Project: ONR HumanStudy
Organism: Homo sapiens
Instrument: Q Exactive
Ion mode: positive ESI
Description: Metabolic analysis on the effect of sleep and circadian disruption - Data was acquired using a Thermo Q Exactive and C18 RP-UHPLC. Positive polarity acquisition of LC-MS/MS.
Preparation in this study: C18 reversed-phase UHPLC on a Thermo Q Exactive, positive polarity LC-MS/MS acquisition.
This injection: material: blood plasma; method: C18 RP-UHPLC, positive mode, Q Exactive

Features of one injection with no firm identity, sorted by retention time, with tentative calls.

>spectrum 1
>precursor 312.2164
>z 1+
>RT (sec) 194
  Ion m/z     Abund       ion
  312.216        51 C17H30NO4+ precursor
  286.111        25
  285.068        26
  268.097        46
  267.053        44
  255.063         9
  248.904         7
  197.081        13 C10H13O4+
  194.769         6
  137.059         7 C8H9O2+
  123.118        10  C9H15+
  123.043        25 C7H7O2+
  111.045         7
  109.102        10  C8H13+
   97.115         6
   95.049         6  C6H7O+
   93.071         6
   91.055        10   C7H7+
   89.061         7
   85.028       100 C4H5O2+
   81.070        11   C6H9+
   73.029         6 C3H5O2+
   71.086         7  C5H11+
   67.055         7   C5H7+
   60.032         5
$$$$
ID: Tentative composition C17H30NO4+.

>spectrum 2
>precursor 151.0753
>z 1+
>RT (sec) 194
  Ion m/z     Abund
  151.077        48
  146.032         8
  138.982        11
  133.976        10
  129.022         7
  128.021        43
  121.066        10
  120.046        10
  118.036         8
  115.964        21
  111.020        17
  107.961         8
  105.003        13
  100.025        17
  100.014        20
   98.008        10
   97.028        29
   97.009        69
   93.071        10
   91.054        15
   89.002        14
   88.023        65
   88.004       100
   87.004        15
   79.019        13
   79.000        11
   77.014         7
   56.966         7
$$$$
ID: Composition C9H11O2+; not identified further. Possibly formed in the source. Much of the strong signal is not assigned to this ion.

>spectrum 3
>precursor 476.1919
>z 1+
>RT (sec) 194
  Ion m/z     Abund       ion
  476.198        15
  469.845         5
  302.179         6
  301.165        15 C15H25O6+
  300.158        54 C18H22NO3+
  216.077        17 C13H12O3+•
  215.070       100 C13H11O3+
  197.062        16
  187.077         7
  173.061         6
  169.065        32 C12H9O+
  164.108         5 C10H14NO+
  141.071         6
  135.103        19 C9H13N+•
  133.065         4  C9H9O+
  132.046         8
  117.092         4 C6H13O2+
  112.076        77 C6H10NO+
   93.055         7 C3H9O3+
   86.097        27 C5H12N+
   85.029         5 C4H5O2+
   84.082         7 C5H10N+
   81.071         6   C6H9+
   69.071        26   C5H9+
   64.097         3
$$$$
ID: C24H30NO9+; most likely C24H29NO9 as [M+H]+. No structure assigned.

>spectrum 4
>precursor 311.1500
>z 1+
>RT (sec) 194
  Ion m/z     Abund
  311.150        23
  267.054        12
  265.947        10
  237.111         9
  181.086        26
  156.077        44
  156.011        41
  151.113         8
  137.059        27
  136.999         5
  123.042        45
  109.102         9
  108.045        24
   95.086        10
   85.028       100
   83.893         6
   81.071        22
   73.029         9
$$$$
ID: Fragments with one fitting formula: 109.102 C8H13+, 108.045 C6H6NO+, 95.086 C7H11+, 85.028 C4H5O2+, 81.071 C6H9+, 73.029 C3H5O2+. No confident formula. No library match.

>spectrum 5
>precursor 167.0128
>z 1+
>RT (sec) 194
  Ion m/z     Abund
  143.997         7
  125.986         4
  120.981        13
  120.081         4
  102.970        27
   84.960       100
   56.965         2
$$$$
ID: Likely inorganic or metal-containing ion.

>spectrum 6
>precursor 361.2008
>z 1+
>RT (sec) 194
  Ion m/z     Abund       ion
  361.200       100 C21H29O5+ precursor
  338.915         6
  325.121         8
  301.185         6
  202.110         5
  184.135         5
  180.831         5
  163.112        59 C11H15O+
  156.922         4
  149.025         7
  147.081         6 C10H11O+
  145.102        11
  143.096         8
  135.081         6 C9H11O+
  123.118         7  C9H15+
  121.066        22
  105.071         9   C8H9+
  103.864         5
  100.946         5
   95.086         6  C7H11+
   93.071         5   C7H9+
   81.070         7   C6H9+
   57.071         9   C4H9+
$$$$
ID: C21H29O5+; most likely C21H28O5 as [M+H]+. No structure assigned. Likely class: Steroids and steroid derivatives.
Candidates for C21H28O5 [M+H]+, with the chance of each: Cortisone, CC12CCC(=O)C=C1CCC1C2C(=O)CC2(C)C1CCC2(O)C(=O)CO (0.34); CC(=O)C1CCC2C3CCC4=CC(=O)C(O)(O)CC4(C)C3C(=O)CC12C (0.05); CC(=O)C1CCC2C3CCC4=CC(=O)C(O)C(O)C4(C)C3C(=O)CC12C (0.04); other (0.57)

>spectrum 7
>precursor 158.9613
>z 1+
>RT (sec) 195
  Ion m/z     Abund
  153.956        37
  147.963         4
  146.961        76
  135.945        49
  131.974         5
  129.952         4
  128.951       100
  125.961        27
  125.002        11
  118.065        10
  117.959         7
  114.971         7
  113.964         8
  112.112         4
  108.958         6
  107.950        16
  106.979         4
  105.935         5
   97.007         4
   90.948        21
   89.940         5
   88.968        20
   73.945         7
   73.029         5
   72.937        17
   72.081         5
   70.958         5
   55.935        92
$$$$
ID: Likely inorganic or metal-containing ion.

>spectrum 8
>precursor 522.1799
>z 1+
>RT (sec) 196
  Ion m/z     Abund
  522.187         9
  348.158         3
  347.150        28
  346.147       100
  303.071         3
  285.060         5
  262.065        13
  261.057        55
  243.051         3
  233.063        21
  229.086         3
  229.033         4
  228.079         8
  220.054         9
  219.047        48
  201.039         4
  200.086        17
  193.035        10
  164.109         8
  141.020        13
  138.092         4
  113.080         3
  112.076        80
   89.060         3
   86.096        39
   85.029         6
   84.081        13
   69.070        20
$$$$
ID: Neutral losses: C6H8O6 to 346.147. Fragments with one fitting formula: 86.096 C5H12N+, 85.029 C4H5O2+, 84.081 C5H10N+, 69.070 C5H9+. Commonly read as 86.096 (leucine or isoleucine immonium), though other structures fit. Ranked ion formulas (unconfirmed): C25H32NO9S+, score 0.12. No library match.

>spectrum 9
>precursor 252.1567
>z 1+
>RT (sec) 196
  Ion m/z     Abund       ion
  252.156       100 C12H23NNaO3+ precursor
  249.935         2
  247.087         3
  229.078         3
  228.955         3
  211.930         3
  197.119         2
  186.115         5
  183.972         2
  179.070         8
  172.097        37 C8H14NO3+
  165.090         3 C10H13O2+
  137.059        17 C8H9O2+
  135.081         2 C9H11O+
  124.046         2
  123.042        40 C5H8NaO2+
  121.064         9  C8H9O+
  111.082         2
  109.102         2  C8H13+
  107.086         2  C8H11+
  101.061         2 C5H9O2+
   99.044         2 C5H7O2+
   95.086         7  C7H11+
   93.070         2   C7H9+
   87.044        19 C4H7O2+
   84.960         2
   83.022         2
   81.070         4   C6H9+
$$$$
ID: Tentative composition C12H23NNaO3+.
Candidates for C12H23NO3 [M+Na]+, with the chance of each: GABA-C8:0, CCCCCCCC(=O)NCCCC(=O)O (0.11); 6-(hexylamino)-6-oxohexanoic acid, CCCCCCNC(=O)CCCCC(=O)O (0.08); Val-C7:0, CCCCCCC(=O)NC(C(=O)O)C(C)C (in silico) (0.07); 3-methyl-2-(5-methylhexanoylamino)butanoic acid, CC(C)CCCC(=O)NC(C(=O)O)C(C)C (0.05); other (0.69)

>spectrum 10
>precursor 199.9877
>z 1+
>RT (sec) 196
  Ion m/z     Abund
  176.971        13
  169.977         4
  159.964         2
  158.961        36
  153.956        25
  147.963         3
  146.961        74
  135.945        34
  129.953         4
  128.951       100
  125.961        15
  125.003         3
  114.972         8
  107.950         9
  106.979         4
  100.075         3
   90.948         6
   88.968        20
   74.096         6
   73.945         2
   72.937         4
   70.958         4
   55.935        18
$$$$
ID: Likely inorganic or metal-containing ion.

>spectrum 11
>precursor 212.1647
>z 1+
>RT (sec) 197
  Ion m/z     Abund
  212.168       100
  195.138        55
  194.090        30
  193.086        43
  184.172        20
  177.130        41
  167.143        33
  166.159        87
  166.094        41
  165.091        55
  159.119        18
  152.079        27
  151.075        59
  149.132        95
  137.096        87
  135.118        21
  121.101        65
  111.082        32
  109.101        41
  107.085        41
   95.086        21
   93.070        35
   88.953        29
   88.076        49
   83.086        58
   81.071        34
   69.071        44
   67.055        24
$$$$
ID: Neutral losses: NH3 to 195.138, CH3NO to 167.143, CH2O2 to 166.159, C3H9NO2 to 121.101. Ranked ion formulas (unconfirmed): C12H22NO2+, score 0.67. If C12H22NO2+: fragments: 195.138 C12H19O2+, 167.143 C11H19O+, 166.159 C11H20N+, 149.132 C11H17+, 137.096 C9H13O+, 121.101 C9H13+, 109.101 C8H13+, 107.085 C8H11+, 95.086 C7H11+, 93.070 C7H9+, 88.076 C4H10NO+, 83.086 C6H11+, 81.071 C6H9+, 69.071 C5H9+, 67.055 C5H7+. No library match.

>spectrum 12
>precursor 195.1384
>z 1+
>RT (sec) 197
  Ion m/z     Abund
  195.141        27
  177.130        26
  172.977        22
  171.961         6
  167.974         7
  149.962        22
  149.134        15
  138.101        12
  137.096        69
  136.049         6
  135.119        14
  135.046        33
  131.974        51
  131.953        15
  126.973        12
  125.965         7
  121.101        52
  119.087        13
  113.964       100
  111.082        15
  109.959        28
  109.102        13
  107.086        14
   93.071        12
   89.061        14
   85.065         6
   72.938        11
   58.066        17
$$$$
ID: C12H19O2+; most likely C12H18O2 as [M+H]+. No structure assigned.

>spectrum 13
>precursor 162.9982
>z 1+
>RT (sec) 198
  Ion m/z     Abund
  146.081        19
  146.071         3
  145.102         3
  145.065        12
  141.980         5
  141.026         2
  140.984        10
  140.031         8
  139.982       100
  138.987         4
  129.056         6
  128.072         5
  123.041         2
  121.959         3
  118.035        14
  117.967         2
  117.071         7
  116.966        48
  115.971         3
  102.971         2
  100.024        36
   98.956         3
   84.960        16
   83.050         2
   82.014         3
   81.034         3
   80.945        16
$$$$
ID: Likely inorganic or metal-containing ion. A better scan would help confirm this.

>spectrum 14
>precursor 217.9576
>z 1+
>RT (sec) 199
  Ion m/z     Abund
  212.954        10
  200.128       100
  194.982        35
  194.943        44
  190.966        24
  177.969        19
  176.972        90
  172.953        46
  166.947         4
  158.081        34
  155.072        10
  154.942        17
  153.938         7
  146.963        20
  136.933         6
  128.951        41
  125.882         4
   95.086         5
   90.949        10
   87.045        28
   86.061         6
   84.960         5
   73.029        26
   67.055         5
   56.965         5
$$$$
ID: Likely inorganic or metal-containing ion.

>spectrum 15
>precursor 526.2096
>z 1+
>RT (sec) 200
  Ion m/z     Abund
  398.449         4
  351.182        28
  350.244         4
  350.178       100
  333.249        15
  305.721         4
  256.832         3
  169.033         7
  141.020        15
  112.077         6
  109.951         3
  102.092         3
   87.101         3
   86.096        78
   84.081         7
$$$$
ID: Neutral losses: C6H8O6 to 350.178. Fragments with one fitting formula: 86.096 C5H12N+, 84.081 C5H10N+. Commonly read as 86.096 (leucine or isoleucine immonium), though other structures fit. Ranked ion formulas (unconfirmed): C25H36NO9S+, score 0.12. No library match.

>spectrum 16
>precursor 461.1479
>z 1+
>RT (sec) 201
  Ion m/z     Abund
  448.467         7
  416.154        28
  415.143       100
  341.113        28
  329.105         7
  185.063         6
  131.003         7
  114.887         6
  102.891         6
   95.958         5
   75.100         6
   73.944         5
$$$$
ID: Neutral losses: CH2O2 to 415.143. Ranked ion formulas (unconfirmed): C21H25N4O6S+, score 0.26; C20H31O8P2+, score 0.18. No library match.

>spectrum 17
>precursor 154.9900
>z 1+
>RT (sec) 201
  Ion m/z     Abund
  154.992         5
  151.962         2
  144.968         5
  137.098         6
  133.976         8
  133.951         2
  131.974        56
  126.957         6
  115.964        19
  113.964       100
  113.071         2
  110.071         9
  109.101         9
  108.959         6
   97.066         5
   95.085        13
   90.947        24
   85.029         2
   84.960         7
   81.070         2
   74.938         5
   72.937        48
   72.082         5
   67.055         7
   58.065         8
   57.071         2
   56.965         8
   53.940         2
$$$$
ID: Likely inorganic or metal-containing ion. A better scan would help confirm this.

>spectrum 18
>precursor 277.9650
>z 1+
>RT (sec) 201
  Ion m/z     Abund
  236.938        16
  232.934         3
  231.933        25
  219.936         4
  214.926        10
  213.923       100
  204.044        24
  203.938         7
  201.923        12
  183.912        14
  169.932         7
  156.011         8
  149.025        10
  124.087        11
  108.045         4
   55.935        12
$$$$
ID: Likely inorganic or metal-containing ion.

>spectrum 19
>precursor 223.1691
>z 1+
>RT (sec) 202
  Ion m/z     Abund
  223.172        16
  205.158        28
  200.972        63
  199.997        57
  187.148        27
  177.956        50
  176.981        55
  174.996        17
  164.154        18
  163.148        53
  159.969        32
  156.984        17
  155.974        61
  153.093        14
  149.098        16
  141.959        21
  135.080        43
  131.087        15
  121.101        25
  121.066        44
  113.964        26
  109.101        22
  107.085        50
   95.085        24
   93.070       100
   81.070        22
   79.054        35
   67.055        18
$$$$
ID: Composition C14H23O2+; not identified further.
